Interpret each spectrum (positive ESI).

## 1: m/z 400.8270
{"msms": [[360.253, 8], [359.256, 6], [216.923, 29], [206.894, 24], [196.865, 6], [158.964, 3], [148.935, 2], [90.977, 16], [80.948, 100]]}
Reads as inorganic or metal-containing ion. Retention 1.1 min.

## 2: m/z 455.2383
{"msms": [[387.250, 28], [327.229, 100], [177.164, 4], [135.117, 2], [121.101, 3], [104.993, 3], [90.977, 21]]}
Candidate ion formulas, none certain: C22H35N2O8+ (score 0.48, explains 89%). Retention 0.9 min.

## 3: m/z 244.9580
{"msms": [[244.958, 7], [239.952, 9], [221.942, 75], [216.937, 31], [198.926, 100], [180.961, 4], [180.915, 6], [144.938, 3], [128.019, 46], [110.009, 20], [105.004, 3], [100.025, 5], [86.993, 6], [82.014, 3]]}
Reads as inorganic or metal-containing ion. Retention 1.1 min.

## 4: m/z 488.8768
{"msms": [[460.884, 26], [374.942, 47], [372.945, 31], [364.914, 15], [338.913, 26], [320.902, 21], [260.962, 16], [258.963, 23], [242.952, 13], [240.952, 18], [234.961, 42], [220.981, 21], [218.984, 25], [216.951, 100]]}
Reads as inorganic or metal-containing ion. Retention 1.1 min.

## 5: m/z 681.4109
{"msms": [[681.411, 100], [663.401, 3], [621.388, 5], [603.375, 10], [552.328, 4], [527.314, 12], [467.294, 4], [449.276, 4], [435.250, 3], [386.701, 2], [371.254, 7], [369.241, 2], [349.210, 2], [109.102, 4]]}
Ion formula probably C42H58NaO6+. This spectrum alone may not be enough to confirm it. Retention 1.0 min.

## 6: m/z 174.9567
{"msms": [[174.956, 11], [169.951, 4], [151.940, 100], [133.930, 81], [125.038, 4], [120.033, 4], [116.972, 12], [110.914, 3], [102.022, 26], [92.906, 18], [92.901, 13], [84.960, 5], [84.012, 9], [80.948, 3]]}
Reads as inorganic or metal-containing ion. Retention 1.1 min.

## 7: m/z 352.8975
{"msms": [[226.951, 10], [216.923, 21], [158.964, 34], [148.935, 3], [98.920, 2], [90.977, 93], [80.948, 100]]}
Reads as inorganic or metal-containing ion. Retention 0.9 min.

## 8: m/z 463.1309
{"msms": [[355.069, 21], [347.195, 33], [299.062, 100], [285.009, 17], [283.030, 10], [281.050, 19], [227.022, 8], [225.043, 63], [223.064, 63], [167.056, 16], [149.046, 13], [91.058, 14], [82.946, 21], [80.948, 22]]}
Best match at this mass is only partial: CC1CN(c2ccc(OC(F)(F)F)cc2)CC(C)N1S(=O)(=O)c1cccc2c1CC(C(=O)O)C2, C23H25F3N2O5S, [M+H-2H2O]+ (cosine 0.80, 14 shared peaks). Retention 0.9 min.

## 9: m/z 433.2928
{"msms": [[401.266, 12, "C23H38NaO4+ (loss of CH4O)"], [369.240, 100], [135.081, 2], [120.089, 2], [119.086, 7, "C9H11+"], [90.977, 4], [82.946, 3], [80.949, 5]]}
Ion C24H42NaO5+, likely [M+Na]+ of C24H42O5; structure open. Another ion of the same compound would help confirm this. Retention 1.0 min.

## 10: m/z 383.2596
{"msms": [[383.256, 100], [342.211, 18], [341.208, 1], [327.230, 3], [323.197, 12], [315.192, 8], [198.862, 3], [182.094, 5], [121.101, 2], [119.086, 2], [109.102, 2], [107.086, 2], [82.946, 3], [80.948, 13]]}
Unassigned. Retention 0.9 min.

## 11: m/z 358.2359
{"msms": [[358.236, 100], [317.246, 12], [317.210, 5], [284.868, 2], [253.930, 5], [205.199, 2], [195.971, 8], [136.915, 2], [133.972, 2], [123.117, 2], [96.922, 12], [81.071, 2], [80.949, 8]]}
Not annotated. Retention 1.0 min.

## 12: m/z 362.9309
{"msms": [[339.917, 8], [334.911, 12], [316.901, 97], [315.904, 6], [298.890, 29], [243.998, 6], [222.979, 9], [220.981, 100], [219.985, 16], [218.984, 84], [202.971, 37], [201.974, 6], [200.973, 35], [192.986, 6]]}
Reads as inorganic or metal-containing ion. Retention 1.1 min.

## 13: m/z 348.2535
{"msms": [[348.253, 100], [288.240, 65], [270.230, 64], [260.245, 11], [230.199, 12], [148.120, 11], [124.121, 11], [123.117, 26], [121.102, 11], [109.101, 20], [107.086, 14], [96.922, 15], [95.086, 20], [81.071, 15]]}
Ion formula probably C21H34NO3+. Retention 0.9 min.

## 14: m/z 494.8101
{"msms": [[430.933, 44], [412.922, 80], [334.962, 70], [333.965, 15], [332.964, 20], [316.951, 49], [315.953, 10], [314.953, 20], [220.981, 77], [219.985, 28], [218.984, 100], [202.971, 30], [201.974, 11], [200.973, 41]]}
Reads as inorganic or metal-containing ion. Retention 1.1 min.

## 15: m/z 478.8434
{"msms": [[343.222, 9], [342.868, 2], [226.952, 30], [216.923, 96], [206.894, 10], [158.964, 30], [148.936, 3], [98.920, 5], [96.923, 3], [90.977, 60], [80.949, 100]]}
Reads as inorganic or metal-containing ion. Retention 0.9 min.

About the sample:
Species: Stachytarpheta cayennensis
Acquired on: Q Exactive
Extract: methanol-water (4:1)
Method: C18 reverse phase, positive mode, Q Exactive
Latitude and longitude as deposited: 21.65 N, 158.07 W
Material: plant
Study: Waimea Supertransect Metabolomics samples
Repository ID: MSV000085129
